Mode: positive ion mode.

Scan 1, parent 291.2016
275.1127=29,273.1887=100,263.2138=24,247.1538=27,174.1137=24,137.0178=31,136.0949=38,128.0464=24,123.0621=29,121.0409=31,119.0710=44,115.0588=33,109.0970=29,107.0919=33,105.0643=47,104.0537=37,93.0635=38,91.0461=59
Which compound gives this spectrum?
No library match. No confident formula. Precursor loses H2O to 273.1887. Small ions: 105.0643 C3H9N2O2+. Retention 864 s.

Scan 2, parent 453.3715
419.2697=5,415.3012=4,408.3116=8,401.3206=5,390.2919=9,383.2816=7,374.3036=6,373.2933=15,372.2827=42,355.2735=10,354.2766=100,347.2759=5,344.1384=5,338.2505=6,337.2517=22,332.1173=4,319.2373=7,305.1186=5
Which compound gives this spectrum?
Fragments: 355.2735 C23H35N2O+, 337.2517 C19H33N2O3+. Best ion formula, uncertain: C26H49N2O4+. Confidence 0.59. Retention 869 s.

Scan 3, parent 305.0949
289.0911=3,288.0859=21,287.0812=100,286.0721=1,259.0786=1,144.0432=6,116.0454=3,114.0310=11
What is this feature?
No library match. Ranked ion formulas (unconfirmed): C9H23O7P2+ 0.33. Precursor loses H2O to 287.0812. Retention 870 s.

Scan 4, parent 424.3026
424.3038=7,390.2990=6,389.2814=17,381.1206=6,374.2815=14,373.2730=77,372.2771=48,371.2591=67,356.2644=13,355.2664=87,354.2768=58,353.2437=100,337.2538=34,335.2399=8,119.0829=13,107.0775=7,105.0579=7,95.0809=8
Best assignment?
Best ion formula, uncertain: C24H42NO5+. This scan alone may not settle the call. Retention 876 s.

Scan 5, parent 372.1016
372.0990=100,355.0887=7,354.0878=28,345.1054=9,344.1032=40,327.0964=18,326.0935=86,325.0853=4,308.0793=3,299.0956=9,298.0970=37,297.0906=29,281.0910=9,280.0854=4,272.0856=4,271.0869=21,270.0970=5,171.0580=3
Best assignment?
Tentatively O=C(O)c1cc2c([nH]c3ccc(O)cc32)c(C(=O)c2c[nH]c3ccccc23)n1 or a related isomer (C21H13N3O4, [M+H]+). Confidence 0.51. Retention 877 s.
Candidates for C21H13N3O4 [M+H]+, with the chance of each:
- O=C(O)c1cc2c([nH]c3ccc(O)cc32)c(C(=O)c2c[nH]c3ccccc23)n1, p=36%
- none of these, p=64%

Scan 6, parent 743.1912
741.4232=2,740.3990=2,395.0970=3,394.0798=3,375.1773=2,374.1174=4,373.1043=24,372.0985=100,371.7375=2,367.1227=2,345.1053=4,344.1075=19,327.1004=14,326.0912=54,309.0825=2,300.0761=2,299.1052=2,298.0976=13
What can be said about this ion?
Best ion formula, uncertain: C42H27N6O8+. This ion alone may not settle the call. Confidence 0.74. Retention 879 s.

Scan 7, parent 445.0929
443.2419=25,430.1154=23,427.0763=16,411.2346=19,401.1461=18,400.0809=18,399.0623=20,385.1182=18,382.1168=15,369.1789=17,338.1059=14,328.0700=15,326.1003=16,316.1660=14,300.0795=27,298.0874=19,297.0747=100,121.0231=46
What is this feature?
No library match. Ranked ion formulas (unconfirmed): C17H21N2O10S+ 0.10. Retention 883 s.

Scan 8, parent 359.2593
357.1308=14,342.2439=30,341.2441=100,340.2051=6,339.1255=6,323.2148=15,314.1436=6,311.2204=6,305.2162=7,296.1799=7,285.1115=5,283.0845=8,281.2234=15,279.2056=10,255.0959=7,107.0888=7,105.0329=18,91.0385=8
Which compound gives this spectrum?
Best ion formula, uncertain: C23H35O3+. This ion alone may not settle the call. Confidence 0.64. Retention 890 s.

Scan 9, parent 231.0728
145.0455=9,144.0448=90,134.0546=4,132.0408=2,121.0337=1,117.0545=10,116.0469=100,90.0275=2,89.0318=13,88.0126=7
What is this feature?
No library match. Ranked ion formulas (unconfirmed): C7H11N4O5+ 0.18. Retention 892 s.

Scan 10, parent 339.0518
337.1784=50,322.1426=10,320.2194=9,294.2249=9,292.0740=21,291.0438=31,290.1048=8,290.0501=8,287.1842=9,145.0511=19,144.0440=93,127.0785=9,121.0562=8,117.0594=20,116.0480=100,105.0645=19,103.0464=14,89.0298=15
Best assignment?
Likely formula C16H10ClF3N2O ([M+H]+, ion C16H11ClF3N2O+). Confidence 0.83. Retention 893 s.

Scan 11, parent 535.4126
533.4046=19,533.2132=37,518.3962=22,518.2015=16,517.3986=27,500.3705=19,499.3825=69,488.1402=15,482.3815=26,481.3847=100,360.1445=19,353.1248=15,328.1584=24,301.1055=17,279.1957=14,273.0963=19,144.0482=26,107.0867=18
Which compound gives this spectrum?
Composition C31H55N2O5+; not identified further. This scan alone may not settle the call. Much of the strong signal is not assigned to this ion. Retention 894 s.

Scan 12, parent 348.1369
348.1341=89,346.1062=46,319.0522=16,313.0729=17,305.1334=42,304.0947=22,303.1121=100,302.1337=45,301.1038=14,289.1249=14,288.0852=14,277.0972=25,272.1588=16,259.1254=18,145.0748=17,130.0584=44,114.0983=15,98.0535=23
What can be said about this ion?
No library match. No confident formula. Precursor loses CH3NO to 303.1121. Retention 899 s.

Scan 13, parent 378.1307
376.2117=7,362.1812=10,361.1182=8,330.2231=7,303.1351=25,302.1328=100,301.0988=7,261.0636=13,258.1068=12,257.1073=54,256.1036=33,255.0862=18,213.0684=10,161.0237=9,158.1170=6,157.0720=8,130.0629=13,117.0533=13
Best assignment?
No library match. Ranked ion formulas (unconfirmed): C17H20N3O7+ 0.25. Small ions: 117.0533 C5H9O3+. Retention 910 s.

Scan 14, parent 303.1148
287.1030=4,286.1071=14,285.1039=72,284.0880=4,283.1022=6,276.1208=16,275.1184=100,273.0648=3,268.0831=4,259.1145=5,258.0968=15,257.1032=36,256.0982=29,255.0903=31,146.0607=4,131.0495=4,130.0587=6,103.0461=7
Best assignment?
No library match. No confident formula. Precursor loses H2O to 285.1039, CO to 275.1184. Retention 917 s.

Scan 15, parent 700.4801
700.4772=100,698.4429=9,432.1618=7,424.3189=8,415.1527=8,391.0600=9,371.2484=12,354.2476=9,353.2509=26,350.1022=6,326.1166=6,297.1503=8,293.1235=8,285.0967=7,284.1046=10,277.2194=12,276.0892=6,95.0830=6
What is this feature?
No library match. Ranked ion formulas (unconfirmed): C41H66NO8+ 0.24. Retention 920 s.

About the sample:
The study covers: Salinispora, Pseudomonas stutzeri, Pseudomonas plecoglossicida, Bacillus velezensis
MS platform: micrOTOF-Q II
Preparation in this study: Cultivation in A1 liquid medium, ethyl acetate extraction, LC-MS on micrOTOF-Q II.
Study design: Marine bacterial isolates were grown in A1 liquid medium and extracted with ethyl acetate for molecular networking. The runs cover different isolates plus a medium control.
Run details: medium: A1 liquid medium; extract: ethyl acetate; material: culture extract
Project: Dataset Creation from GNPS Molcular Networking - LOTE03
Accession: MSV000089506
